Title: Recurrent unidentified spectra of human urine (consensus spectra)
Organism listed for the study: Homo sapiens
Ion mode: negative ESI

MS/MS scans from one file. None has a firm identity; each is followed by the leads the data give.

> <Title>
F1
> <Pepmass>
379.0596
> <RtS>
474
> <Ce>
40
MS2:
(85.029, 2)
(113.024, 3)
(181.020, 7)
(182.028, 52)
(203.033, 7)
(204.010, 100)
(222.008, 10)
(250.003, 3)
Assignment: Ion formula probably C18H16ClO7-. A better scan would help confirm this. Much of the strong signal is not assigned to this ion.

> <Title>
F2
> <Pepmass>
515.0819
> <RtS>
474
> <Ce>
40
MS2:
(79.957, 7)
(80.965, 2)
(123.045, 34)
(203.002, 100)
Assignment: Ranked ion formulas (unconfirmed): C20H23N2O10S2- (score 0.24, explains 100%).

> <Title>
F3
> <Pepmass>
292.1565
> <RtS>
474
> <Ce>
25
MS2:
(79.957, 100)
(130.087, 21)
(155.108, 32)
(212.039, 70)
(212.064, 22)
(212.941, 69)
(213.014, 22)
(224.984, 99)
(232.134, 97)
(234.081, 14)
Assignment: Ion formula probably C16H22NO4-. Much of the strong signal is not assigned to this ion.

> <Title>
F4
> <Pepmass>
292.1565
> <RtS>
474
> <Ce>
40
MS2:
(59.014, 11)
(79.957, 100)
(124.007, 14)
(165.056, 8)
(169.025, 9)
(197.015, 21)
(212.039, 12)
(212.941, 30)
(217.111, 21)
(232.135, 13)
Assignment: Ion formula probably C16H22NO4-. Much of the strong signal is not assigned to this ion.

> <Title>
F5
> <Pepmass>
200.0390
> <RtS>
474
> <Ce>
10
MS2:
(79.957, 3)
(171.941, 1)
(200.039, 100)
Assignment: C8H10NO3S-; most likely C8H11NO3S as [M-H]-. No structure assigned. A better scan would help confirm this.

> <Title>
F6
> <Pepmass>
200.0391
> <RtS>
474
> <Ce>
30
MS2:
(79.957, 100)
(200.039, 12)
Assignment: C8H10NO3S-; most likely C8H11NO3S as [M-H]-. No structure assigned. A better scan would help confirm this.

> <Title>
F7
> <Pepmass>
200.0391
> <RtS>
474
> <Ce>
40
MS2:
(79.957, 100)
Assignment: C8H10NO3S-; most likely C8H11NO3S as [M-H]-. No structure assigned.
Structure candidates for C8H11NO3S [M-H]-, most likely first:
  N-Phenyltaurine, O=S(=O)(O)CCNc1ccccc1, p=0.05
  2-amino-3,5-dimethylbenzenesulfonic acid, Cc1cc(C)c(N)c(S(=O)(=O)O)c1, p=0.05
  (4-ethylphenyl)sulfamic acid, CCc1ccc(NS(=O)(=O)O)cc1, p=0.03
  other, p=0.87

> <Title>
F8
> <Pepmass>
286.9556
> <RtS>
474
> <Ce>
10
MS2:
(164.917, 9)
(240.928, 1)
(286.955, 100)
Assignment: Reads as inorganic or metal-containing ion. A better scan would help confirm this.

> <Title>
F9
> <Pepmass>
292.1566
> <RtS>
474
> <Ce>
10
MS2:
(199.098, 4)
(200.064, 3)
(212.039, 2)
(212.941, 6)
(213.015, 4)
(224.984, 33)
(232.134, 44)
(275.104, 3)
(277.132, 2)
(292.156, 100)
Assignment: Ion formula probably C16H22NO4-.
Fragment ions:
  199.098: C10H15O4-
  232.134: C14H18NO2-
  292.156: precursor

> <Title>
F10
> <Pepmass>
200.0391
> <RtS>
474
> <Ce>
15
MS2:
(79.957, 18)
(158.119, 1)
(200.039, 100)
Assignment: C8H10NO3S-; most likely C8H11NO3S as [M-H]-. No structure assigned.

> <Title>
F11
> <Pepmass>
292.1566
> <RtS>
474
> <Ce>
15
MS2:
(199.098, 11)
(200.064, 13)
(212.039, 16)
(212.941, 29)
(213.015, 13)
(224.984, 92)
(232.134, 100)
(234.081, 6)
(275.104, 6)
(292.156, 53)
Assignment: Ion formula probably C16H22NO4-.

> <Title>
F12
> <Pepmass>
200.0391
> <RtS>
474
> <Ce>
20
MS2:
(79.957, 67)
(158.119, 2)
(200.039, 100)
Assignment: C8H10NO3S-; most likely C8H11NO3S as [M-H]-. No structure assigned.

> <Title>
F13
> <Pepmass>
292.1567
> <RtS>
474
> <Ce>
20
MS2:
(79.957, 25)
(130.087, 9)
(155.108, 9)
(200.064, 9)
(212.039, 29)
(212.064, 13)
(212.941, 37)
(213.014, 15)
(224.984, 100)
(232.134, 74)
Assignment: Ion formula probably C16H22NO4-. Much of the strong signal is not assigned to this ion.

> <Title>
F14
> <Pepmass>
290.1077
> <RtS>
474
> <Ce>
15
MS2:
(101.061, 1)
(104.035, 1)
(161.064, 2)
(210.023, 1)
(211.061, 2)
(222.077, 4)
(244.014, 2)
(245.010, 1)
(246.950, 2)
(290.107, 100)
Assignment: Mass differences fit C5H7NO3 to 161.064. By mass alone: 104.035 C3H6NO3-.

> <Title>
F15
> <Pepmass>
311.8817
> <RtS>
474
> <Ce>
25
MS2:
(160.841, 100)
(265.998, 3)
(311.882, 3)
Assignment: Reads as inorganic or metal-containing ion.
